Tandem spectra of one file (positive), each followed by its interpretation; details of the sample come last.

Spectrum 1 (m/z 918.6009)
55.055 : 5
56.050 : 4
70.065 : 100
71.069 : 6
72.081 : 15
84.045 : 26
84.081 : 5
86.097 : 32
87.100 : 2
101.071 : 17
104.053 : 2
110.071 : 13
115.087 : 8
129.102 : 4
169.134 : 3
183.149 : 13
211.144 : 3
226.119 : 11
Small ions: 115.087 C5H11N2O+, 110.071 C5H8N3+, 101.071 C4H9N2O+, 86.097 C5H12N+, 84.045 C4H6NO+, 72.081 C4H10N+, 70.065 C4H8N+. Commonly read as 86.097 (leucine or isoleucine immonium), 84.045 (glutamate or glutamine fragment), 70.065 (proline immonium), though other structures fit. Retention 4.3 min.

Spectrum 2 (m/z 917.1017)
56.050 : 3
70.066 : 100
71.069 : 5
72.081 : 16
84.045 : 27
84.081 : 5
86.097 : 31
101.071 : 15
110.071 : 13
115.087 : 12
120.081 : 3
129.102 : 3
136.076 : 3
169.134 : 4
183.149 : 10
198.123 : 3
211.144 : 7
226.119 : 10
Small ions: 115.087 C5H11N2O+, 110.071 C5H8N3+, 101.071 C4H9N2O+, 86.097 C5H12N+, 84.045 C4H6NO+, 72.081 C4H10N+, 70.066 C4H8N+. Commonly read as 86.097 (leucine or isoleucine immonium), 84.045 (glutamate or glutamine fragment), 70.066 (proline immonium), though other structures fit. Retention 4.3 min.

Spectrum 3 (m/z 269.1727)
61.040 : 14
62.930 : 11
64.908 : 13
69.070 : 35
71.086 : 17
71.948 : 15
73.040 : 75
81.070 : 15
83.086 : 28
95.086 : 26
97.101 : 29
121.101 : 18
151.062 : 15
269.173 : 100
Small ions: 151.062 C6H7N4O+, 121.101 C9H13+, 97.101 C7H13+, 83.086 C6H11+, 71.086 C5H11+, 69.070 C5H9+. Candidate ion formulas, none certain: C11H21N6O2+ 0.09. Retention 4.5 min.

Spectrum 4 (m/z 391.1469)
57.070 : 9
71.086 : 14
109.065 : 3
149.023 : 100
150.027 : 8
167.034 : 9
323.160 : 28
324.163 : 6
Ion formula probably C15H19N8O5+. Retention 4.9 min.
Assigned peaks: 57.070 C4H9+; 71.086 C5H11+; 149.023 C8H5O3+; 167.034 C8H7O4+

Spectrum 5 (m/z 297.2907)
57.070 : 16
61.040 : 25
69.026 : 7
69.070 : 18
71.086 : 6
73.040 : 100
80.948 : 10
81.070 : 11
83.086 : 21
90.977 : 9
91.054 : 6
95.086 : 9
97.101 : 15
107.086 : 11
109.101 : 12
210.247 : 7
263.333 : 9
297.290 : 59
Tentatively [(Z)-heptadec-8-enyl]urea, CCCCCCCCC=CCCCCCCCNC(N)=O or a related isomer (C18H36N2O, [M+H]+). Retention 5.0 min.
Chance of each structure for C18H36N2O [M+H]+: [(Z)-heptadec-8-enyl]urea, CCCCCCCCC=CCCCCCCCNC(N)=O: 64%; not listed: 36%
Assigned peaks: 57.070 C4H9+; 69.070 C5H9+; 71.086 C5H11+; 73.040 C2H5N2O+; 81.070 C6H9+; 83.086 C6H11+; 91.054 C7H7+; 95.086 C7H11+; 97.101 C7H13+; 107.086 C8H11+; 109.101 C8H13+; 297.290 C18H37N2O+ (precursor)

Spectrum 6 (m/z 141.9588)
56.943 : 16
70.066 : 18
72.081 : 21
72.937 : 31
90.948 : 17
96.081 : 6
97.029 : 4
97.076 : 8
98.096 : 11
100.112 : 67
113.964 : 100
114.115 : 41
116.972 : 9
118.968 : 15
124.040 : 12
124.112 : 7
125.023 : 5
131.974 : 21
Likely inorganic or metal-containing ion. A better scan would help confirm this. Retention 6.0 min.

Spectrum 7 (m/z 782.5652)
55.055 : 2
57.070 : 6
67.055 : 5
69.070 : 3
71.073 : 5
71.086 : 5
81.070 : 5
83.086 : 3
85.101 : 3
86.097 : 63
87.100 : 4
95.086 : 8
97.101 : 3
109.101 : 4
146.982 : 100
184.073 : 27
C42H82NNaO8P+; most likely C42H82NO8P as [M+Na]+. No structure assigned. Class: Glycerophospholipids. Retention 6.1 min.
Assigned peaks: 57.070 C4H9+; 67.055 C5H7+; 71.086 C5H11+; 81.070 C6H9+; 86.097 C5H12N+; 95.086 C7H11+; 109.101 C8H13+; 146.982 C2H5NaO4P+

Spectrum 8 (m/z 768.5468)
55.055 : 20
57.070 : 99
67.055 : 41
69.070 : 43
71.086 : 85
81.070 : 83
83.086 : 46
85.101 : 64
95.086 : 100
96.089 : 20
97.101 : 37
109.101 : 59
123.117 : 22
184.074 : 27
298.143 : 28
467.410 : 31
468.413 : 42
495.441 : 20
Small ions: 123.117 C9H15+, 109.101 C8H13+, 97.101 C7H13+, 95.086 C7H11+, 85.101 C6H13+, 83.086 C6H11+, 81.070 C6H9+, 71.086 C5H11+, 69.070 C5H9+, 67.055 C5H7+, 55.055 C4H7+. Retention 7.2 min.

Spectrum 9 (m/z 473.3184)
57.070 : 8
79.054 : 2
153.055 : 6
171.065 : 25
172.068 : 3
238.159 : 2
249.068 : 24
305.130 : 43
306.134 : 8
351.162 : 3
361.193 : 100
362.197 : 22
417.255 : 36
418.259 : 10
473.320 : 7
Ion formula probably C29H46O3P+. Retention 7.3 min.
Chance of each structure for C29H45O3P [M+H]+: CC(C)(C)c1ccc(OP(C)(=O)Oc2ccc(C(C)(C)C)cc2C(C)(C)C)c(C(C)(C)C)c1: 15%; bis(2,4-ditert-butylphenyl) methyl phosphite, COP(Oc1ccc(C(C)(C)C)cc1C(C)(C)C)Oc1ccc(C(C)(C)C)cc1C(C)(C)C: 14%; Cc1cc(C(C)(C)C)c(OP(O)Oc2ccc(C(C)(C)C)cc2C(C)(C)C)c(C(C)(C)C)c1: 5%; not listed: 66%
Assigned peaks: 57.070 C4H9+; 249.068 C13H14O3P+; 305.130 C17H22O3P+; 361.193 C21H30O3P+; 417.255 C25H38O3P+; 473.320 C29H46O3P+ (precursor)

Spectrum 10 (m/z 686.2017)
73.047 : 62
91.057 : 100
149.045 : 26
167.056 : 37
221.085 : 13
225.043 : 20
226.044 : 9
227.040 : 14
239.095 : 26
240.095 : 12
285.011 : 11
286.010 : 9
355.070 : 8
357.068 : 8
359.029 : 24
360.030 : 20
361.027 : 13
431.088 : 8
Likely siloxane background ion. Retention 7.8 min.

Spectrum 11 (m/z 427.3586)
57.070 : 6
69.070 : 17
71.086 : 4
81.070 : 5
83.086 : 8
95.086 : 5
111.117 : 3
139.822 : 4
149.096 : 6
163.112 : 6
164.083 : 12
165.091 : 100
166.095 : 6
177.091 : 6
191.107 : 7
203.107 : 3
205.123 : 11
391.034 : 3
C29H47O2+; most likely C29H46O2 as [M+H]+. No structure assigned. Class: Prenol lipids. Retention 8.0 min.
Chance of each structure for C29H46O2 [M+H]+: CC(C)=CCCC(C)=CCCC(C)CCCC1(C)CCc2c(C)c(O)c(C)c(C)c2O1: 49%; not listed: 51%
Assigned peaks: 57.070 C4H9+; 69.070 C5H9+; 81.070 C6H9+; 83.086 C6H11+; 95.086 C7H11+; 149.096 C10H13O+; 163.112 C11H15O+; 164.083 C10H12O2+•; 165.091 C10H13O2+; 177.091 C11H13O2+; 191.107 C12H15O2+; 205.123 C13H17O2+

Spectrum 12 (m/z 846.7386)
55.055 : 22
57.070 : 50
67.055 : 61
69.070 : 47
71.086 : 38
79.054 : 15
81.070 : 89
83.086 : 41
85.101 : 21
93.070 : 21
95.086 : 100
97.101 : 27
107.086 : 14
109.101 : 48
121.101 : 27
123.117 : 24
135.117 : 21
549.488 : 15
Small ions: 135.117 C10H15+, 123.117 C9H15+, 121.101 C9H13+, 109.101 C8H13+, 107.086 C8H11+, 97.101 C7H13+, 95.086 C7H11+, 93.070 C7H9+, 85.101 C6H13+, 83.086 C6H11+, 81.070 C6H9+, 79.054 C6H7+, 71.086 C5H11+, 69.070 C5H9+, 67.055 C5H7+. Retention 8.0 min.

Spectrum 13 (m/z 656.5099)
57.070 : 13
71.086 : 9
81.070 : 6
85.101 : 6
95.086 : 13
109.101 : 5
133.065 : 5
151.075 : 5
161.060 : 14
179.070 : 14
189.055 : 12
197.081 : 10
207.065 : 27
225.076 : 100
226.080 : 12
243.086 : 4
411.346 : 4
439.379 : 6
C37H70NO8+; most likely C37H66O8 as [M+NH4]+. No structure assigned. Class: Carboxylic acids and derivatives. Retention 8.1 min.
Assigned peaks: 57.070 C4H9+; 71.086 C5H11+; 81.070 C6H9+; 85.101 C6H13+; 95.086 C7H11+; 109.101 C8H13+; 133.065 C9H9O+; 151.075 C9H11O2+; 161.060 C10H9O2+; 179.070 C10H11O3+; 189.055 C11H9O3+; 197.081 C10H13O4+; 207.065 C11H11O4+; 225.076 C11H13O5+; 411.346 C25H47O4+; 439.379 C27H51O4+

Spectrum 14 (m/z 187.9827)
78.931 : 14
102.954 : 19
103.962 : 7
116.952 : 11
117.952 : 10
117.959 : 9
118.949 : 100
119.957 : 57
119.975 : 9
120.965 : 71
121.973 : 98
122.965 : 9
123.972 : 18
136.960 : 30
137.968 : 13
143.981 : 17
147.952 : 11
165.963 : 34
Likely inorganic or metal-containing ion. Retention 8.3 min.

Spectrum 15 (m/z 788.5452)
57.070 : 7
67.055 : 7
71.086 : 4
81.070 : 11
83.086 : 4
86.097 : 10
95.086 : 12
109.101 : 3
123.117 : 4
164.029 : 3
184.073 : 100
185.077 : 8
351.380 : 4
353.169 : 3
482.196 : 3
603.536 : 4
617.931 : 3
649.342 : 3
Likely the lipid PS 36:2 (C42H78NO10P, [M+H]+). Retention 8.4 min.
Assigned peaks: 57.070 C4H9+; 67.055 C5H7+; 71.086 C5H11+; 81.070 C6H9+; 83.086 C6H11+; 86.097 C5H12N+; 95.086 C7H11+; 184.073 C5H15NO4P+; 603.536 C39H71O4+

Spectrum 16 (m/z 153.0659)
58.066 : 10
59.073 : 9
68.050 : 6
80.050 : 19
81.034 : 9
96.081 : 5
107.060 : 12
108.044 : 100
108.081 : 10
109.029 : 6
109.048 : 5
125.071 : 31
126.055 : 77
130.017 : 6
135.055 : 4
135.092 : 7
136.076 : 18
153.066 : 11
C7H9N2O2+; most likely C7H8N2O2 as [M+H]+. No structure assigned. Retention 8.8 min.
Assigned peaks: 68.050 C4H6N+; 80.050 C5H6N+; 81.034 C5H5O+; 107.060 C6H7N2+; 108.044 C6H6NO+; 109.029 C6H5O2+; 125.071 C6H9N2O+; 126.055 C6H8NO2+; 153.066 C7H9N2O2+ (precursor)

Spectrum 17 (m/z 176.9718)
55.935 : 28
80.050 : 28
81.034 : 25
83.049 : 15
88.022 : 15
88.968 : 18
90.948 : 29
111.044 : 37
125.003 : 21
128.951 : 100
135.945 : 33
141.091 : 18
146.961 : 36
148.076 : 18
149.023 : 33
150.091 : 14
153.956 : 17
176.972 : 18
Likely inorganic or metal-containing ion. Retention 9.7 min.

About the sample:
Species: Homo sapiens
Instrument: Q Exactive
Study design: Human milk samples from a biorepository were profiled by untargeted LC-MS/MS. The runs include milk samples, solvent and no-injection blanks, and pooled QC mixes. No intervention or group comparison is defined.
Material: human milk
